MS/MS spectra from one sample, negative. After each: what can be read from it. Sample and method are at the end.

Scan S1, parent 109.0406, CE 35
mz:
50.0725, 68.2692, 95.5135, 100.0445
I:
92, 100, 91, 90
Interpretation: The ion is C5H5N2O-. A better scan would help confirm this. Much of the strong signal is not assigned to this ion. The spectrum may be mixed. Observed at 12.2 min.

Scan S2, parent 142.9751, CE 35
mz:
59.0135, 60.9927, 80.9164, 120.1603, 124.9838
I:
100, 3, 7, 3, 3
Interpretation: Ion formula probably C2H4ClO5-. Another ion of the same compound would help confirm this. Estimated probability 0.86. The spectrum may be mixed. Observed at 12.2 min.

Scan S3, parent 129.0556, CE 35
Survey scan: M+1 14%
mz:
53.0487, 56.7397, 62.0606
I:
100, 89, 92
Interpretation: Ion formula probably C6H9O3-. A better scan would help confirm this. Much of the strong signal is not assigned to this ion. Observed at 12.2 min.

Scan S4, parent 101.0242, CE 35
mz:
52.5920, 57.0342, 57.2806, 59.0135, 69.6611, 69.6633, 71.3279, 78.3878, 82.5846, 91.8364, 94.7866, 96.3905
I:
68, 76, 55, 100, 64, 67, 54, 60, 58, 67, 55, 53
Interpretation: The ion is C4H5O3-. Much of the strong signal is not assigned to this ion. Observed at 12.2 min.

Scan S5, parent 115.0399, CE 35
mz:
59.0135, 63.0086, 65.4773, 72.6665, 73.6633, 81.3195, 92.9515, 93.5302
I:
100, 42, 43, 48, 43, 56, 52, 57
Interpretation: C5H7O3-; most likely C5H8O3 as [M-H]-. No structure assigned. Much of the strong signal is not assigned to this ion. The spectrum may be mixed. Observed at 12.2 min.

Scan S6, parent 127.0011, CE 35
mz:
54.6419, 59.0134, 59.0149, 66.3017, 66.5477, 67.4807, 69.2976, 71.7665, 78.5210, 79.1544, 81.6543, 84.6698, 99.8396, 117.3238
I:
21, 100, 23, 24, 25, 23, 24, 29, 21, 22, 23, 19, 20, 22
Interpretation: The ion is C3H4NaO4-. Another ion of the same compound would help confirm this. Much of the strong signal is not assigned to this ion. Observed at 12.2 min.

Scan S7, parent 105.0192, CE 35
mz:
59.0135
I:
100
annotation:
C2H3O2- loss of CH2O2
Interpretation: The ion is C3H5O4-. A better scan would help confirm this. Estimated probability 0.98. Observed at 12.2 min.

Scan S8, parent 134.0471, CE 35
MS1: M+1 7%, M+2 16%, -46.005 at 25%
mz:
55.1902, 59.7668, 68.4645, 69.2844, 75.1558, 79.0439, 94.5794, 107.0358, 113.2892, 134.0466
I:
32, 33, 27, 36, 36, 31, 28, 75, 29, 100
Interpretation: The ion is C5H4N5-. A better scan would help confirm this. Much of the strong signal is not assigned to this ion. Observed at 12.2 min.

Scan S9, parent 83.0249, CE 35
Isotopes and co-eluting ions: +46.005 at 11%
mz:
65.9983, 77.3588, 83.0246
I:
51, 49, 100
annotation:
C3NO- loss of NH3, -, C3H3N2O- precursor
Interpretation: C3H3N2O-; most likely C3H4N2O as [M-H]-. No structure assigned. A better scan would help confirm this. Estimated probability 0.85. Observed at 12.2 min.

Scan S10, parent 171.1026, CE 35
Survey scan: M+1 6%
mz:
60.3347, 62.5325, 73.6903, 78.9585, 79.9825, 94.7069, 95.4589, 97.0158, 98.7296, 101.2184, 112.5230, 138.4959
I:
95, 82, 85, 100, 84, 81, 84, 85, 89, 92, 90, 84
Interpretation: Ion formula probably C9H15O3-. Much of the strong signal is not assigned to this ion. Observed at 12.2 min.

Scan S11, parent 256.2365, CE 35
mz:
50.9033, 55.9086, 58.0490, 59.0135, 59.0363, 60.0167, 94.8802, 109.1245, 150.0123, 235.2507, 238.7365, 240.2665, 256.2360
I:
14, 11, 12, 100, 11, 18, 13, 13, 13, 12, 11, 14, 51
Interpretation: The ion is C16H31O2-. What was isolated is the M+1 isotope of that ion. Observed at 12.2 min.

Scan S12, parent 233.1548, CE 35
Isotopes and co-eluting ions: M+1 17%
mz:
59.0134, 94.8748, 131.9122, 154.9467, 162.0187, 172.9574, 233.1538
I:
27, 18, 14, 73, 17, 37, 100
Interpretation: Ion formula probably C15H21O2-. A better scan would help confirm this. Much of the strong signal is not assigned to this ion. Observed at 12.2 min.

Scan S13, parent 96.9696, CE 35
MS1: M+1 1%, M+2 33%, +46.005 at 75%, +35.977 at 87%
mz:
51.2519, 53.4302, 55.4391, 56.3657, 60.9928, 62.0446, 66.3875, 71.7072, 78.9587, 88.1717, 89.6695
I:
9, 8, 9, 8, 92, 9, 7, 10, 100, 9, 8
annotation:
-, -, -, -, CHO3- loss of HCl, -, -, -, CClO2- loss of H2O, -, -
Interpretation: Ion formula probably CH2ClO3-. A better scan would help confirm this. Estimated probability 0.85. Observed at 12.3 min.

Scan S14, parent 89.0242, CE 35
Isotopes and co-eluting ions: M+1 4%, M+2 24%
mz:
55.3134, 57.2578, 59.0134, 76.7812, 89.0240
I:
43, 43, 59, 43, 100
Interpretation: Ion formula probably C3H5O3-. May be an in-source fragment. Observed at 12.3 min.

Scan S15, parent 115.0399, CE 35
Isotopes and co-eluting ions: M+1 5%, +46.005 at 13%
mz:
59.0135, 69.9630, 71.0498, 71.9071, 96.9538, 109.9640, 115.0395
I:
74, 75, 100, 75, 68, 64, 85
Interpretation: The ion is C5H7O3-. A better scan would help confirm this. Much of the strong signal is not assigned to this ion. Observed at 12.3 min.

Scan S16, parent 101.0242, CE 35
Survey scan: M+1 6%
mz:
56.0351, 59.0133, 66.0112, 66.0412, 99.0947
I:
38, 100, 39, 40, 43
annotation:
-, C2H3O2- loss of C2H2O, C4H2O-•, -, -
Interpretation: The ion is C4H5O3-. A better scan would help confirm this. Estimated probability 0.96. Observed at 12.3 min.

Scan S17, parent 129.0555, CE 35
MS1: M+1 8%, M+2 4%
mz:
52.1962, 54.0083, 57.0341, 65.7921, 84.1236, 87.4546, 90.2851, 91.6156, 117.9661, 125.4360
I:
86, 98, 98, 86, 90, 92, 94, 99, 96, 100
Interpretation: Ion formula probably C6H9O3-. Much of the strong signal is not assigned to this ion. Observed at 12.3 min.

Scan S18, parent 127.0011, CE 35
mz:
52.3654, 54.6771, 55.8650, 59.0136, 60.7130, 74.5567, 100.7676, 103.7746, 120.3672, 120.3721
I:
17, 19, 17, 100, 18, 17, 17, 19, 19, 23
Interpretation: The ion is C3H4NaO4-. Another ion of the same compound would help confirm this. Much of the strong signal is not assigned to this ion. Observed at 12.3 min.

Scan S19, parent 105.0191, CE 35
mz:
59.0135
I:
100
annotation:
C2H3O2- loss of CH2O2
Interpretation: Ion formula probably C3H5O4-. Estimated probability 0.89. Observed at 12.3 min.

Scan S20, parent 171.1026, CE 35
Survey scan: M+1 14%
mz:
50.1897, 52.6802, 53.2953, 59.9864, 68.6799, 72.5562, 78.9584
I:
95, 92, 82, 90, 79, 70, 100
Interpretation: Ion formula probably C9H15O3-. A better scan would help confirm this. Much of the strong signal is not assigned to this ion. Observed at 12.3 min.

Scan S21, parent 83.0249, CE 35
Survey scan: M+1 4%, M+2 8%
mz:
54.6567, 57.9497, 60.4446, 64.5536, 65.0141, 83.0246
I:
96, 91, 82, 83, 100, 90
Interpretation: Ion formula probably C3H3N2O-. A better scan would help confirm this. Much of the strong signal is not assigned to this ion. Observed at 12.3 min.

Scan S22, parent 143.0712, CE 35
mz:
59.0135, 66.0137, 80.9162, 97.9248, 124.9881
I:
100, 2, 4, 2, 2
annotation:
C2H3O2- loss of C5H8O, -, -, -, -
Interpretation: C7H11O3-; most likely C7H12O3 as [M-H]-. No structure assigned. Estimated probability 0.88. The spectrum may be mixed. Observed at 12.3 min.

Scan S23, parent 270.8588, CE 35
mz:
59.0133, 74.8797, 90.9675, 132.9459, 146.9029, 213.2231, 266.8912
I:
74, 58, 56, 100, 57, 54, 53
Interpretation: Likely inorganic or metal-containing ion. Estimated probability 0.65. Observed at 12.3 min.

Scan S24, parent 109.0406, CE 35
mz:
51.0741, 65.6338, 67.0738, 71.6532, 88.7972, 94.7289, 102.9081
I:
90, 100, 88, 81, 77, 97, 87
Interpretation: The ion is C5H5N2O-. A better scan would help confirm this. Much of the strong signal is not assigned to this ion. The spectrum may be mixed. Observed at 12.3 min.

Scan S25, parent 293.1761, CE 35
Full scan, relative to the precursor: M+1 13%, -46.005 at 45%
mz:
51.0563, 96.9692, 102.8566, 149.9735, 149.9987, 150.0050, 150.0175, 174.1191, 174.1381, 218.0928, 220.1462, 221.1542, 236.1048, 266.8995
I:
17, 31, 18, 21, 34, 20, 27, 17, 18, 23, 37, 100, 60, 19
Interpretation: The ion is C17H25O4-. Much of the strong signal is not assigned to this ion. Observed at 12.3 min.

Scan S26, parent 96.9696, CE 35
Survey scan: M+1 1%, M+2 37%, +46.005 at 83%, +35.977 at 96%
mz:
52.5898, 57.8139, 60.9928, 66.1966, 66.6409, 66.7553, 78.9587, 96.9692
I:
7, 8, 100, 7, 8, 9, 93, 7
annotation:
-, -, CHO3- loss of HCl, -, -, -, CClO2- loss of H2O, CH2ClO3- precursor
Interpretation: Ion formula probably CH2ClO3-. A better scan would help confirm this. Estimated probability 0.85. Observed at 12.3 min.

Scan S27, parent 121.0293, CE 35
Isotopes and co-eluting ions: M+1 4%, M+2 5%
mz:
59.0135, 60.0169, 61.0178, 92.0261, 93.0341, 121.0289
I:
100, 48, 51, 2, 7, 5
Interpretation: C7H5O2-; most likely C7H6O2 as [M-H]-. No structure assigned. Observed at 12.3 min.

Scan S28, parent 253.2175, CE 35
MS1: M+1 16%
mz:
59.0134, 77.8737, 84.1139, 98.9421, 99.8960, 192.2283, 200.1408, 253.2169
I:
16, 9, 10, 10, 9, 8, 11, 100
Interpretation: Ion formula probably C16H29O2-. Observed at 12.3 min.

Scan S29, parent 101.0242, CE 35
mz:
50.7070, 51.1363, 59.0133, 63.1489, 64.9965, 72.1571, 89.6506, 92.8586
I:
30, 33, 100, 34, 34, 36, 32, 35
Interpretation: Ion formula probably C4H5O3-. Much of the strong signal is not assigned to this ion. Observed at 12.4 min.

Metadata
Source: Vibrio cholerae
MS platform: Thermo Fusion Orbitrap
Sample: strain: N16961 background; material: bacterial cells; method: hilic neg
Project: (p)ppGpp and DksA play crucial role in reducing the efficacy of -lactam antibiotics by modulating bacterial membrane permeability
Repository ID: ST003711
